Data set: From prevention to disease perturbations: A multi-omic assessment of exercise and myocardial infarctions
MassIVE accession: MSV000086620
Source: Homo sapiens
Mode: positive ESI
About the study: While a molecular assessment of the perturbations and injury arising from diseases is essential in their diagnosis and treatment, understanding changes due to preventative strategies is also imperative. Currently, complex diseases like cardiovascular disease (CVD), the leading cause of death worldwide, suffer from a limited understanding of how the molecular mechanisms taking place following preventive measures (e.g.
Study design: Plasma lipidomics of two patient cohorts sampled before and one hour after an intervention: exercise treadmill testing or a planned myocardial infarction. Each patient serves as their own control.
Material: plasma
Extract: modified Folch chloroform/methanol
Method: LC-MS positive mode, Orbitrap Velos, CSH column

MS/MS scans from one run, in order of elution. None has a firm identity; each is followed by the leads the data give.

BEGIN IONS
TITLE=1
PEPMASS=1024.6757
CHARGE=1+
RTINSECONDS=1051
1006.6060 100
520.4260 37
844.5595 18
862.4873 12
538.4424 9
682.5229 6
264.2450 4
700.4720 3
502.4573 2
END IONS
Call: Composition C52H98NO18+; not identified further. A better scan would help confirm this. Some main peaks are unassigned, so the spectrum may be mixed.

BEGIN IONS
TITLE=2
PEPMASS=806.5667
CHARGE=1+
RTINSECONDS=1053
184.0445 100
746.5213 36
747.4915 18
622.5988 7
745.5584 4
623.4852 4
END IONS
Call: Best ion formula, uncertain: C46H81NO8P+. A better scan would help confirm this.

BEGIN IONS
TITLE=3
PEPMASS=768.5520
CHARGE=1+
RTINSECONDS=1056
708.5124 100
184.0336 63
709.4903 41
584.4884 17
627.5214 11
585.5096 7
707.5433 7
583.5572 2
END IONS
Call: Best ion formula, uncertain: C43H79NO8P+. A better scan would help confirm this.

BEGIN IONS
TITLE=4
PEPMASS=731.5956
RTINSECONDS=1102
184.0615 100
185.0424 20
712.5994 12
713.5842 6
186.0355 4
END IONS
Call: Tentatively the lipid SM 36:2;O2 (C41H81N2O6P, [M+H]+). What was isolated is the M+2 isotope of that ion.

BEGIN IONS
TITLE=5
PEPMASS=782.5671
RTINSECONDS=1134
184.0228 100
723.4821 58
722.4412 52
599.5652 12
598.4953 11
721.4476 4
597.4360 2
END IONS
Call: Best ion formula, uncertain: C44H81NO8P+.

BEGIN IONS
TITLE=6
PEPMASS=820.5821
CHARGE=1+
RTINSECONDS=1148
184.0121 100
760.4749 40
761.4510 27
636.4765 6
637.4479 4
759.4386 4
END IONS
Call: Best ion formula, uncertain: C47H83NO8P+. A better scan would help confirm this.
Fragment ions: m/z 636.4765 C37H67NO5P+

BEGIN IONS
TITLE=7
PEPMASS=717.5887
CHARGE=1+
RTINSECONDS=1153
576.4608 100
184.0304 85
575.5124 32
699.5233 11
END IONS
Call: Likely the lipid SM 35:1;O2 (C40H81N2O6P, [M+H]+). A better scan would help confirm this.

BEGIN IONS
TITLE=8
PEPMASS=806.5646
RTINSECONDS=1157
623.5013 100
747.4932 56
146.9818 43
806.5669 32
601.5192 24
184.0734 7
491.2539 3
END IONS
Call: Likely the lipid PC 36:3 (C44H82NO8P, [M+Na]+).
Fragment ions: m/z 146.9818 C2H5NaO4P+; m/z 601.5192 C39H69O4+; m/z 747.4932 C41H73NaO8P+ loss of C3H9N; m/z 806.5669 precursor

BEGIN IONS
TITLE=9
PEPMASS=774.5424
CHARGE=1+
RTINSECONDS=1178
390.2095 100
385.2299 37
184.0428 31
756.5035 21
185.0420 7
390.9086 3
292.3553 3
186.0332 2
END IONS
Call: Composition C45H77NO7P+; not identified further. Class: Glycerophospholipids. A better scan would help confirm this.

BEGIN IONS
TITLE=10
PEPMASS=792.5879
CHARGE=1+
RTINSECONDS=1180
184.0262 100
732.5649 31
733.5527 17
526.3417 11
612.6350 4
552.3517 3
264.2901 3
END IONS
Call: Best ion formula, uncertain: C46H83NO7P+. Some main peaks are unassigned, so the spectrum may be mixed.

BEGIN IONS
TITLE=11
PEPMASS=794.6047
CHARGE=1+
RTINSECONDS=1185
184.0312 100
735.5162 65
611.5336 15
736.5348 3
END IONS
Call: Best ion formula, uncertain: C46H85NO7P+.

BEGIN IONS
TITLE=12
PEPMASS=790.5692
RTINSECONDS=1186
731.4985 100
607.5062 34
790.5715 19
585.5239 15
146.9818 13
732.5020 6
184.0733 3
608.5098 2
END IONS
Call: Likely formula C44H82NO7P ([M+Na]+, ion C44H82NNaO7P+).
Fragment ions: m/z 146.9818 C2H5NaO4P+; m/z 731.4985 C41H73NaO7P+ loss of C3H9N; m/z 790.5715 precursor

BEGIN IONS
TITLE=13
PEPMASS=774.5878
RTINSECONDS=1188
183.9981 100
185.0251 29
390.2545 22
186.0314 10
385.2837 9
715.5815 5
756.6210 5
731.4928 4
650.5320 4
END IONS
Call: Best ion formula, uncertain: C46H80NO8+. A better scan would help confirm this. Some main peaks are unassigned, so the spectrum may be mixed.

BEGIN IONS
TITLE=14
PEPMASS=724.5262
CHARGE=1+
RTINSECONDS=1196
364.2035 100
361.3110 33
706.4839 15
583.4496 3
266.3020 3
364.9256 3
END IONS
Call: Composition C41H75NO7P+; not identified further. Class: Glycerophospholipids. A better scan would help confirm this.
Fragment ions: m/z 361.3110 C24H41O2+; m/z 364.2035 C20H31NO3P+

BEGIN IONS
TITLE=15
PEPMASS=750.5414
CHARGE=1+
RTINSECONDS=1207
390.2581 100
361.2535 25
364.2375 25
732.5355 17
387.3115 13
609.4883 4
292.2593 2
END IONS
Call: Composition C43H77NO7P+; not identified further. A better scan would help confirm this.
